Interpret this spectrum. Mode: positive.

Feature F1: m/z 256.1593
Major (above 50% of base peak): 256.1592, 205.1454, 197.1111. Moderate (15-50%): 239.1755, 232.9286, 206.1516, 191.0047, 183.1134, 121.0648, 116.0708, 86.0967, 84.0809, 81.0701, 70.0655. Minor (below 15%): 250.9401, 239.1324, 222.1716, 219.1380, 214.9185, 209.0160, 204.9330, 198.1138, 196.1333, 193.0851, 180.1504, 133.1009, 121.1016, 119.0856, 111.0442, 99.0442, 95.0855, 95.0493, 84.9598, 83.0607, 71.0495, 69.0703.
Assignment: Losses from the precursor: NH3 to 239.1324, H2S to 222.1716. Small ions: 119.0856 C9H11+, 95.0855 C7H11+, 86.0967 C5H12N+, 84.0809 C5H10N+, 83.0607 C4H7N2+, 81.0701 C6H9+, 70.0655 C4H8N+, 69.0703 C5H9+. Often a marker: 86.0967 (leucine or isoleucine immonium), 84.0809 (lysine or pipecolate immonium), 70.0655 (proline immonium); isomers are possible. No formula scored well. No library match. Observed at 2.0 min.

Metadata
Source: Rattus norvegicus
MS platform: Q Exactive
Study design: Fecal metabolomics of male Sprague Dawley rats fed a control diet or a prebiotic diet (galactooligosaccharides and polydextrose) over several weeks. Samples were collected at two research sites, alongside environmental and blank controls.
Material: feces
Dataset: ONR RatStudy
